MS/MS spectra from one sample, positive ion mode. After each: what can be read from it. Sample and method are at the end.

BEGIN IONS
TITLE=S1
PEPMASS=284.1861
85.0288 999 C4H5O2+
95.0860 280 C7H11+
183.1163 169 C14H15+
197.0825 156
144.0994 150
205.0861 147
130.0662 116 C9H8N+
225.1125 109 C12H17O4+ loss of C3H9N
93.0696 90 C7H9+
91.0569 80
121.1004 78 C9H13+
123.0808 78 C8H11O+
239.1784 77
105.0703 73 C8H9+
143.0837 71
145.1029 68
169.0995 67
129.0663 67
159.1170 62 C12H15+
136.0748 62
131.0840 61
197.1312 61
END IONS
The ion is C15H26NO4+. A better scan would help confirm this. Estimated probability 0.91. RT 3.1 min.

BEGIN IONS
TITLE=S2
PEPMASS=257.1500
130.0498 999 C5H8NO3+
84.0445 502 C4H6NO+
147.0770 127 C5H11N2O3+
111.0809 93 C7H11O+
131.0535 80
83.0854 62 C6H11+
129.0672 50
101.0714 46 C4H9N2O+
END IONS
Ion C12H21N2O4+, likely [M+H]+ of C12H20N2O4; structure open. Class: Carboxylic acids and derivatives. Estimated probability 0.71. RT 2.9 min.
Possible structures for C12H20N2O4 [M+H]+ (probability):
- 17% N(2)-[(2E)-3-methylhex-2-enoyl]-glutamine, CCCC(C)=CC(=O)NC(CCC(N)=O)C(=O)O
- 6% 5-amino-2-(hept-2-enoylamino)-5-oxopentanoic acid, CCCCC=CC(=O)NC(CCC(N)=O)C(=O)O (in silico)
- 77% none of these

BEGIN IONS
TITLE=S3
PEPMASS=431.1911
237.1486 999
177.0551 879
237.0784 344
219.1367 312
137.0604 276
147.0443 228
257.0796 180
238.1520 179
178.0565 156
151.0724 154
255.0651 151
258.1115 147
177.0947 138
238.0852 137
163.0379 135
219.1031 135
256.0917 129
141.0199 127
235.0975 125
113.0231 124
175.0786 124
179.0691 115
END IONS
The ion is C20H31O10+. A better scan would help confirm this. RT 3.0 min.

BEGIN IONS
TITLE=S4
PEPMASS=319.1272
130.0657 999 C9H8N+
176.0727 136
85.0294 127 C4H5O2+
161.0953 105 C11H13O+
144.1004 87
163.0818 73
190.0865 70 C11H12NO2+
137.0628 67
191.0429 67 C7H8N2NaO3+
114.0637 64
125.0601 64 C7H9O2+
260.0897 64 C12H15NNaO4+ loss of C2H5NO
231.1102 61 C11H16N2NaO2+ loss of C3H4O3
138.0539 60
217.1022 60
175.0802 59
146.0676 58
177.0981 58
181.0862 58 C10H13O3+
222.1165 58
119.0850 57 C9H11+
193.0967 57 C10H13N2O2+
END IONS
Ion C14H20N2NaO5+, likely [M+Na]+ of C14H20N2O5; structure open. This ion alone may not settle the call. Estimated probability 0.81. RT 2.7 min.

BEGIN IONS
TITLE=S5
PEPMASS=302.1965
99.0811 999 C6H11O+
81.0701 913 C6H9+
302.1962 804 C15H28NO5+ (precursor)
138.0922 459 C8H12NO+
85.0284 385 C4H5O2+
144.1004 296
215.0721 271
159.0912 248
132.0812 146 C9H10N+
243.1206 134
130.0643 104 C9H8N+
170.0616 102
79.0532 96
141.0928 96
256.1029 82
163.0743 80
300.1222 72
257.0801 66
168.0844 65
123.0794 63
219.0992 62
238.0841 60
END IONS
Ion C15H28NO5+, likely [M+H]+ of C15H27NO5; structure open. A better scan would help confirm this. Estimated probability 0.77. RT 2.7 min.

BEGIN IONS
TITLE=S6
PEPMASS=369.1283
130.0650 999 C9H8N+
176.0703 506 C10H10NO2+
177.0551 370 C10H9O3+
145.0288 130 C9H5O2+
131.0685 84
149.0612 60
195.0657 47 C10H11O4+
178.0579 45
111.0451 43 C6H7O2+
END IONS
Ion C16H21N2O8+, likely [M+NH4]+ of C16H17NO8; structure open. Estimated probability 0.78. RT 2.7 min.
Possible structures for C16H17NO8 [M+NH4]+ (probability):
- 13% Indolylacetylglucuronide, O=C(Cc1c[nH]c2ccccc12)OC1OC(C(=O)O)C(O)C(O)C1O
- 4% O=C(O)Cc1cn(C2OC(C(=O)O)C(O)C(O)C2O)c2ccccc12 (in silico)
- 83% none of these

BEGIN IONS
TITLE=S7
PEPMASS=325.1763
136.0752 999 C8H10NO+
325.1777 186 C16H25N2O5+ (precursor)
165.0551 155 C9H9O3+
120.0790 138
137.0794 136
85.0291 114 C4H5O2+
165.0905 114 C10H13O2+
155.1189 95 C8H15N2O+
118.0653 91 C8H8N+
238.1055 84
121.0642 77 C8H9O+
163.0745 77
152.0674 75
174.0895 74
191.0809 67 C10H11N2O2+
99.0442 64 C5H7O2+
138.0829 58
247.0573 58
151.0848 57
154.0906 57
109.0658 56 C7H9O+
147.0855 55
END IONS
Ion formula probably C16H25N2O5+. Estimated probability 0.64. RT 2.5 min.
Possible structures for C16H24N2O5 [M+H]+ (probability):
- 11% C[N+](C)(C)CC(CC(=O)[O-])OC(=O)C(N)Cc1ccc(O)cc1 (in silico)
- 89% none of these

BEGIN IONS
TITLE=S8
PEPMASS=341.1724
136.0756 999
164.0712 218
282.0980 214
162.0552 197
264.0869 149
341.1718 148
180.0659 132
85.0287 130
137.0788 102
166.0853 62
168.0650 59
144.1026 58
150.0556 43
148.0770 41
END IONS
Losses from the precursor: C3H9N to 282.0980. By mass alone: 144.1026 C7H14NO2+, 136.0756 C8H10NO+, 85.0287 C4H5O2+. Commonly read as 136.0756 (tyrosine immonium), though other structures fit. RT 2.6 min.

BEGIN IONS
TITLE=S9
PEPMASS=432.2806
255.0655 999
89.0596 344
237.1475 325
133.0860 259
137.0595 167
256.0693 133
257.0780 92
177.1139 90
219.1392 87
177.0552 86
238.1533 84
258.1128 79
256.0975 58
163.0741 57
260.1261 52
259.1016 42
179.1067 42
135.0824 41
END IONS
The ion is C18H42NO10+. Much of the strong signal is not assigned to this ion. RT 3.0 min.

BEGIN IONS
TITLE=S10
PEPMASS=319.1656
130.0651 999 C9H8N+
85.0288 187 C4H5O2+
176.0703 131 C10H10NO2+
319.1670 108 C17H23N2O4+ (precursor)
131.0683 103
144.1019 62 C7H14NO2+
END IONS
Tentatively C[N+](C)(C)CC(CC(=O)[O-])OC(=O)Cc1c[nH]c2ccccc12 (C17H22N2O4, [M+H]+). Class: Indoles and derivatives. Estimated probability 0.64. RT 2.8 min.
Possible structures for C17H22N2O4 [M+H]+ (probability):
- 64% C[N+](C)(C)CC(CC(=O)[O-])OC(=O)Cc1c[nH]c2ccccc12
- 36% none of these

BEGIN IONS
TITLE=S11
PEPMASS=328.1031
152.0705 999 C8H10NO2+
154.0861 176 C8H12NO2+
85.0294 151 C4H5O2+
123.0800 132 C8H11O+
113.0231 116 C5H5O3+
149.0605 100 C9H9O2+
165.0533 98
110.0623 90
153.1041 89
136.0777 87
155.1182 81
137.0595 80 C8H9O2+
155.0700 76 C8H11O3+
268.1133 72
153.0722 68
91.0568 67
137.0946 64
167.0714 64
95.0847 62 C7H11+
141.0240 55
151.0780 55
134.0578 54
END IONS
Likely Acetaminophen glucuronide, CC(=O)Nc1ccc(OC2OC(C(=O)O)C(O)C(O)C2O)cc1 or a close isomer (C14H17NO8, [M+H]+). Class: Organooxygen compounds. A better scan would help confirm this. Estimated probability 0.85. RT 2.4 min.
Possible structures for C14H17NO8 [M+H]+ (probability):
- 85% Acetaminophen glucuronide, CC(=O)Nc1ccc(OC2OC(C(=O)O)C(O)C(O)C2O)cc1
- 15% none of these

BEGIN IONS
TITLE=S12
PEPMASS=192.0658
146.0603 999 C9H8NO+ loss of CH2O2
165.0554 712 C9H9O3+ loss of HCN
128.0490 602 C9H6N+ loss of CH2O2 + H2O
132.0438 241 C8H6NO+ loss of C2H4O2
137.0594 212 C8H9O2+ loss of C2HNO
147.0936 136
95.0511 120
105.0337 117 C7H5O+ loss of C3H5NO2
91.0547 92 C7H7+
118.0659 92 C8H8N+ loss of C2H2O3
147.0638 74
138.0660 71
77.0387 70 C6H5+
135.0424 69
133.0536 59
130.0671 53
109.0642 53 C7H9O+ loss of C3HNO2
105.0688 52
104.0494 49 C7H6N+ loss of C3H4O3
148.0999 47
134.0799 43
END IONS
Ion C10H10NO3+, likely [M+H]+ of C10H9NO3; structure open. Estimated probability 0.90. RT 2.5 min.
Possible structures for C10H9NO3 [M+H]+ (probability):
- 26% (2-oxo-2,3-dihydro-1H-indol-3-yl)acetic acid, O=C(O)CC1C(O)=Nc2ccccc21
- 74% none of these

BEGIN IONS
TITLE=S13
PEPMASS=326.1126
136.0760 999 C8H10NO+
165.0559 321 C10H8NNa+•
85.0278 252 C4H5O2+
134.0605 177 C8H8NO+
120.0814 168 C8H10N+
154.0866 135 C8H12NO2+
152.0705 129 C8H10NO2+
166.0855 108 C9H12NO2+
166.0578 90
151.0874 81 C8H11N2O+
144.1010 80
84.0817 74 C5H10N+
137.0796 74
176.1086 64
153.0977 61
169.0611 61 C7H9N2O3+
146.0646 55
155.1181 54
241.1037 52
93.0697 51 C7H9+
137.0613 51
246.1083 51
END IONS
Ion formula probably C15H17N3NaO4+. This ion alone may not settle the call. Estimated probability 0.68. RT 2.5 min.

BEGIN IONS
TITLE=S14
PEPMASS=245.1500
130.0501 999 C5H8NO3+
84.0451 588 C4H6NO+
147.0771 174 C5H11N2O3+ loss of C6H10O
129.0672 79
197.1102 77
119.0854 69 C9H11+
91.0553 62 C7H7+
161.0938 61
180.1389 53
83.0601 50 C4H7N2+
199.0862 49
131.0533 47
105.0738 46
END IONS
Likely hexanoylglutamine, CCCCCC(=O)NC(CCC(N)=O)C(=O)O or a close isomer (C11H20N2O4, [M+H]+). Class: Carboxylic acids and derivatives. A better scan would help confirm this. Estimated probability 0.76. RT 2.5 min.
Possible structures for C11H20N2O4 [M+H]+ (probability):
- 38% hexanoylglutamine, CCCCCC(=O)NC(CCC(N)=O)C(=O)O
- 8% isocaproylglutamine, CC(C)CCC(=O)NC(CCC(N)=O)C(=O)O
- 54% none of these

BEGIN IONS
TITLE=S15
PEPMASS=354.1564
151.0394 999 C8H7O3+
163.0391 263 C9H7O3+
178.0860 109 C10H12NO2+
152.0436 106
354.1565 97 C17H24NO7+ (precursor)
114.0668 80
162.0552 70 C9H8NO2+
144.1033 58
121.0662 57
130.0632 48
145.0274 42
118.0657 41 C8H8N+
177.0728 41
END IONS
Ion formula probably C17H24NO7+. A better scan would help confirm this. Estimated probability 0.58. RT 2.0 min.
Possible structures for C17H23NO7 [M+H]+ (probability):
- 10% COc1cc(C(=O)CC(=O)OC(CC(=O)[O-])C[N+](C)(C)C)ccc1O (in silico)
- 90% none of these

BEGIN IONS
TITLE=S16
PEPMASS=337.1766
148.0759 999 C9H10NO+
176.0708 311 C10H10NO2+
85.0287 190 C4H5O2+
130.0645 188 C9H8N+
337.1765 163 C17H25N2O5+ (precursor)
136.0759 130 C8H10NO+
149.0775 114
144.1019 110 C7H14NO2+
94.0636 53
209.0458 51
278.1029 44 C14H16NO5+ loss of C3H9N
END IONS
Ion formula probably C17H25N2O5+. Estimated probability 0.66. RT 2.9 min.
Possible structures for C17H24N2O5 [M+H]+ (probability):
- 14% C[N+](C)(C)CC(CC(=O)[O-])OC(=O)CCC(=O)Nc1ccccc1 (in silico)
- 86% none of these

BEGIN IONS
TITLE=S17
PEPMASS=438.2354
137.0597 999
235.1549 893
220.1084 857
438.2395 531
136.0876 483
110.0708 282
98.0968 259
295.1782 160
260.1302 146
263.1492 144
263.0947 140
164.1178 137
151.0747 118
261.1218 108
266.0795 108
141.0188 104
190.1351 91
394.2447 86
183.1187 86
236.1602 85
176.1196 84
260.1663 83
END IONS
Losses from the precursor: C8H13NO5 to 235.1549. By mass alone: 164.1178 C9H14N3+, 141.0188 C6H5O4+, 110.0708 C5H8N3+, 98.0968 C6H12N+. Commonly read as 110.0708 (histidine immonium), though other structures fit. Ranked ion formulas (unconfirmed): C20H32N5O6+ 0.13. RT 2.9 min.

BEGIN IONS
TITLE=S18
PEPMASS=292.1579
89.0422 999 C4H9S+
292.1594 304 C13H26NO4S+ (precursor)
144.1027 190 C7H14NO2+
147.0435 141 C9H7O2+
130.0870 131 C6H12NO2+
290.1508 118
230.1160 102
98.0949 97
85.0290 94 C4H5O2+
107.0850 62 C8H11+
172.0757 61
245.1341 54
149.0806 53 C6H13O4+
204.1023 53
213.1123 51 C11H17O4+ loss of C2H9NS
201.1058 51
145.1030 49
164.0724 49
END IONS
Ion formula probably C13H26NO4S+. Estimated probability 0.78. RT 2.5 min.

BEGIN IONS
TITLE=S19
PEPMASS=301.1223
138.0913 999 C8H12NO+
102.0550 108 C4H8NO2+
85.0306 93
196.0775 89
133.1013 83 C10H13+
117.0707 78 C9H9+
200.0708 71 C12H10NO2+
258.1084 70
139.0939 67
167.0732 65
201.0716 61
299.1494 59
86.0983 55
121.0635 55
138.0612 54
159.0863 53
134.0977 52
177.0991 52
158.1167 50
243.1132 49
215.1071 48
109.1009 47 C8H13+
END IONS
Ion formula probably C13H21N2O4S+. Estimated probability 0.53. RT 2.9 min.

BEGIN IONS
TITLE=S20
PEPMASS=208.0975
91.0544 999 C7H7+
120.0807 659 C8H10N+ loss of C3H4O3
148.0761 202 C9H10NO+ loss of C2H4O2
105.0701 147 C8H9+
92.0568 132
103.0538 123 C8H7+
135.0437 118 C8H7O2+ loss of C3H7NO
147.0902 95
133.0655 91 C9H9O+ loss of C2H5NO2
117.0703 71 C9H9+ loss of C2H5NO3
131.0499 69 C9H7O+ loss of C2H7NO2
155.0626 67
118.0673 67
145.1013 59
131.0862 58 C10H11+ loss of CH3NO3
95.0508 57
106.0624 55
70.0631 53
105.0452 48
162.1048 48
130.0629 46
END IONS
Ion C11H14NO3+, likely [M+H]+ of C11H13NO3; structure open. Estimated probability 0.81. RT 2.8 min.

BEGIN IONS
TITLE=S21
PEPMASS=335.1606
125.0239 999 C6H5O3+
209.0445 797 C10H9O5+
85.0288 457 C4H5O2+
192.0661 190 C10H10NO3+
142.1221 176 C8H16NO+
126.0257 156
335.1603 151 C17H23N2O5+ (precursor)
210.0474 117
174.0589 109
189.1131 80 C9H17O4+
133.0420 74
145.1026 73
144.1030 68 C7H14NO2+
175.0869 68 C10H11N2O+
148.0757 60 C9H10NO+
173.0638 54
195.1180 54 C15H15+
228.1030 53 C14H14NO2+
160.0758 52 C10H10NO+
214.1252 51
125.0968 50 C8H13O+
157.0674 50
END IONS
Ion formula probably C17H23N2O5+. Estimated probability 0.61. RT 3.0 min.
Possible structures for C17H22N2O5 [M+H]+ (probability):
- 16% C[N+](C)(C)CC(CC(=O)[O-])OC(=O)c1ccc(Cn2cccc2)o1 (in silico)
- 84% none of these

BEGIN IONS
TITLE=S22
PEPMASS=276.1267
135.0804 999 C9H11O+
163.0755 529 C10H11O2+
121.0644 297 C8H9O+
107.0485 263 C7H7O+
93.0704 230 C7H9+
117.0703 186 C9H9+
91.0534 173 C7H7+
181.0870 155 C10H13O3+ loss of C2H9NOS
107.0854 128 C8H11+
136.0852 113
164.0794 107
153.0912 86 C9H13O2+
79.0558 69
145.0654 67 C10H9O+
122.0614 57
165.0906 56 C10H13O2+
161.0957 52 C11H13O+
153.0368 50
125.0601 50 C7H9O2+
105.0703 48 C8H9+
199.0968 46 C10H15O4+ loss of C2H7NS
148.1133 44
END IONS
Ion formula probably C12H22NO4S+. Estimated probability 0.66. RT 2.7 min.

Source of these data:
Source: Homo sapiens
Instrument: maXis
This injection: material: urine; treatment: storage in fridge for 24 hours
Study: Urine Storage Study 5.16.22
